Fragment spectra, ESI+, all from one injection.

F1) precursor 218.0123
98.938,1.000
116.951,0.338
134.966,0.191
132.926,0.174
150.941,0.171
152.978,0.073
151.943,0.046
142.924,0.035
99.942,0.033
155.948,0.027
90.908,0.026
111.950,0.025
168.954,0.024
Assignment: Likely inorganic or metal-containing ion. RT 2.3 min.

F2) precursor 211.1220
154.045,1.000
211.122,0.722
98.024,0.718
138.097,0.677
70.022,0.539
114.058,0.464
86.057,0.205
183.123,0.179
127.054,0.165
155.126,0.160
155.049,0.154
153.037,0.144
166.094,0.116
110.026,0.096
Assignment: Low-mass fragments fit 127.054 C10H7+. No confident formula. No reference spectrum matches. RT 4.0 min.

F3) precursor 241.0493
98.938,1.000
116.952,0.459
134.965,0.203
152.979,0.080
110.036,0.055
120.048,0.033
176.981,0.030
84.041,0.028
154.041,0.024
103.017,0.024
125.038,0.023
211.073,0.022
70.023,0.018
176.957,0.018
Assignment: Likely inorganic or metal-containing ion. RT 3.0 min.

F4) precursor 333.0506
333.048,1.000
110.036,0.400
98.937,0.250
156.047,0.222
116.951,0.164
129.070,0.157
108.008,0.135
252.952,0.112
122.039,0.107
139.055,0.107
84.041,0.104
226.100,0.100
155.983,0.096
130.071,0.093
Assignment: Likely inorganic or metal-containing ion. A better scan would help confirm this. RT 3.3 min.

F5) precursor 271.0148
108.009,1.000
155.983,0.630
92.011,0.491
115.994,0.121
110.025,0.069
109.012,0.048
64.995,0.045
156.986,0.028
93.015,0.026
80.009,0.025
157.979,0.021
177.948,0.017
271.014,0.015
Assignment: Candidate ion formulas, none certain: C10H9Cl2N4O+ (score 0.18, explains 68%). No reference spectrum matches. RT 2.4 min.

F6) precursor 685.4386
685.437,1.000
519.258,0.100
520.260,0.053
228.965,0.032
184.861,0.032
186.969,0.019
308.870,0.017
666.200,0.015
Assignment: Ion formula probably C42H63NaO4P+. This ion alone may not settle the call. RT 6.5 min.

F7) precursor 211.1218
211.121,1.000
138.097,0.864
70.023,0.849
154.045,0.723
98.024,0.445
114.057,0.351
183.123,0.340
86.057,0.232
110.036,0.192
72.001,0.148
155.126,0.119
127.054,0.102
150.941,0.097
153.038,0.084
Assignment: Low-mass fragments fit 127.054 C10H7+. No confident formula. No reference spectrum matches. RT 3.4 min.

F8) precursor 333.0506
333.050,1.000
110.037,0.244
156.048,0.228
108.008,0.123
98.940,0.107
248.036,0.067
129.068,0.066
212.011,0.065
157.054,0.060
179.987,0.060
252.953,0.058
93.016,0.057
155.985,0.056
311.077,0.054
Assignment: Likely inorganic or metal-containing ion. A better scan would help confirm this. RT 3.3 min.

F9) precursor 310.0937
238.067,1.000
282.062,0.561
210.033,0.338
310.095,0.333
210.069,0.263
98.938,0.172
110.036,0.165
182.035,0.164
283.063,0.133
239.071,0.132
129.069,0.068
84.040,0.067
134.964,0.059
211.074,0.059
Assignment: Neutral losses: C2H4 to 282.062. Low-mass fragments fit 129.069 C10H9+. No confident formula. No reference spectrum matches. RT 2.9 min.

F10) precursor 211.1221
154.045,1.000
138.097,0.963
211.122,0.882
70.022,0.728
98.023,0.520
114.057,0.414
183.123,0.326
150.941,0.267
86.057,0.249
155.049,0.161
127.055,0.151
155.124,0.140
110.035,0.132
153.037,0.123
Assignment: No confident formula. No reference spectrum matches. RT 2.6 min.

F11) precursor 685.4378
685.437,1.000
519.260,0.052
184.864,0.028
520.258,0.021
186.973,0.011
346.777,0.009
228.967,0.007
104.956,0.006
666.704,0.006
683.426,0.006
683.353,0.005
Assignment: The ion is C42H63NaO4P+. This ion alone may not settle the call. RT 7.1 min.

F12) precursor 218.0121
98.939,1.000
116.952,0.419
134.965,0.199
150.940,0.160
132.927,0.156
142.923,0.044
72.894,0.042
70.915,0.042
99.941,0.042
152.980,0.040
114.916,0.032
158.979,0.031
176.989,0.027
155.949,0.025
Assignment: Likely inorganic or metal-containing ion. RT 2.4 min.

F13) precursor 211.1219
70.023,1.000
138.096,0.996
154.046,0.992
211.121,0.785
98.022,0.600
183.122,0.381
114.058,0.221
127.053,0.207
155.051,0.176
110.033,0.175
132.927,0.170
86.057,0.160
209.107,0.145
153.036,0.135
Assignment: Low-mass fragments fit 127.053 C10H7+. No confident formula. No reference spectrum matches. RT 2.7 min.

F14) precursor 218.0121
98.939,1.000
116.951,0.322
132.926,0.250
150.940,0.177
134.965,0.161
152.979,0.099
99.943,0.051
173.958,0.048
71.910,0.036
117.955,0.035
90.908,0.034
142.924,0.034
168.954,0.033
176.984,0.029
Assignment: Likely inorganic or metal-containing ion. RT 2.3 min.

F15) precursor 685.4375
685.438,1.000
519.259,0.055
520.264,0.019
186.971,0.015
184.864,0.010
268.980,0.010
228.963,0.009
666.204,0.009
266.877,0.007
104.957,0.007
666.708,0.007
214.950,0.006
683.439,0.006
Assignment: Ion formula probably C42H63NaO4P+. This ion alone may not settle the call. RT 7.2 min.

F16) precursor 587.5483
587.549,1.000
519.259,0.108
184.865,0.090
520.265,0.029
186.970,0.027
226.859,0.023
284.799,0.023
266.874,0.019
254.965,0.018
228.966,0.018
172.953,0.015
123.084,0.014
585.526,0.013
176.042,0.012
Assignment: Likely inorganic or metal-containing ion. A better scan would help confirm this. RT 6.9 min.

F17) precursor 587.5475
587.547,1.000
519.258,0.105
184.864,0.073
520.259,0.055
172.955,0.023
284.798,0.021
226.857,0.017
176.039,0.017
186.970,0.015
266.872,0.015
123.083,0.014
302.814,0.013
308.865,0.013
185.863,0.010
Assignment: Likely inorganic or metal-containing ion. A better scan would help confirm this. RT 6.9 min.

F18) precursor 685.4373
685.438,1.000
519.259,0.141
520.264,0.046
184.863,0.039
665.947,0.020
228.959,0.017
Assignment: Ion formula probably C42H63NaO4P+. This ion alone may not settle the call. RT 6.6 min.

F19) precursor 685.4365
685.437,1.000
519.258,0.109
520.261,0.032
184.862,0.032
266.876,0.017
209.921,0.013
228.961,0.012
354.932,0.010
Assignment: Ion formula probably C42H63NaO4P+. This ion alone may not settle the call. RT 6.6 min.

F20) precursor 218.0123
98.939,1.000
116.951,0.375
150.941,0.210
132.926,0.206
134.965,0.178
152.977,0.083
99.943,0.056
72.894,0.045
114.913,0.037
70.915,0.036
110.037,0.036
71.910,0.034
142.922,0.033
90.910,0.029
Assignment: Likely inorganic or metal-containing ion. RT 2.4 min.

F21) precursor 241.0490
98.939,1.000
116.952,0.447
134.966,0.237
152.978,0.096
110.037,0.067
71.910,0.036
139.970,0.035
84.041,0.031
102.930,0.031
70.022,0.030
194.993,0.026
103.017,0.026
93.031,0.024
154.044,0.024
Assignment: Likely inorganic or metal-containing ion. RT 2.9 min.

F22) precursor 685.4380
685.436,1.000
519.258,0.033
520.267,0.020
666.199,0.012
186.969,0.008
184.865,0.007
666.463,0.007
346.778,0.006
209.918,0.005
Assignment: Ion formula probably C42H63NaO4P+. This ion alone may not settle the call. RT 7.2 min.

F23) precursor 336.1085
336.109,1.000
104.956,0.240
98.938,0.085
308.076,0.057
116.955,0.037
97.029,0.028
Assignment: Neutral losses: C2H4 to 308.076. Low-mass fragments fit 97.029 C5H5O2+. No confident formula. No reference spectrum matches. RT 5.1 min.

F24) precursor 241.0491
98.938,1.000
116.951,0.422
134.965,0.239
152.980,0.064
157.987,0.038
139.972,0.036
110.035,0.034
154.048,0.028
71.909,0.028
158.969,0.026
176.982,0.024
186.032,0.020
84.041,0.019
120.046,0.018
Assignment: Likely inorganic or metal-containing ion. RT 2.9 min.

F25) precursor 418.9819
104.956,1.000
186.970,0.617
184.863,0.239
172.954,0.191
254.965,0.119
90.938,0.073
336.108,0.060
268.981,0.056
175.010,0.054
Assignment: Likely inorganic or metal-containing ion. RT 6.3 min.

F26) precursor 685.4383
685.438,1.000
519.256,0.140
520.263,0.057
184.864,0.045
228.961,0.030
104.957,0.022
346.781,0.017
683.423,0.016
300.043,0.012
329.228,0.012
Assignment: Ion formula probably C42H63NaO4P+. This ion alone may not settle the call. RT 6.6 min.

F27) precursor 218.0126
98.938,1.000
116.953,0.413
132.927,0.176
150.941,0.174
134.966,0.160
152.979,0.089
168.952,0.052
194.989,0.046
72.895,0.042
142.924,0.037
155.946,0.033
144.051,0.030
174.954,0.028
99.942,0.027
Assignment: Likely inorganic or metal-containing ion. RT 2.4 min.

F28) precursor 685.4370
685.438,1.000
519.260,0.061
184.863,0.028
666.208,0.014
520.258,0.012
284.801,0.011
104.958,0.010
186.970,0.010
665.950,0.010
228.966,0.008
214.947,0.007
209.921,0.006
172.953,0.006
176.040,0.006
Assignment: Ion formula probably C42H63NaO4P+. This ion alone may not settle the call. RT 7.2 min.

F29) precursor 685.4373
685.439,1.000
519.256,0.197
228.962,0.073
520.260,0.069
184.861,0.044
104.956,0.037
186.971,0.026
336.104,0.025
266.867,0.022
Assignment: The ion is C42H63NaO4P+. This ion alone may not settle the call. RT 6.4 min.

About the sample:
MS platform: impact HD
Run type: pooled QC
Project: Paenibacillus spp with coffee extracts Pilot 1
Tags: Paenibacillus, Coffee
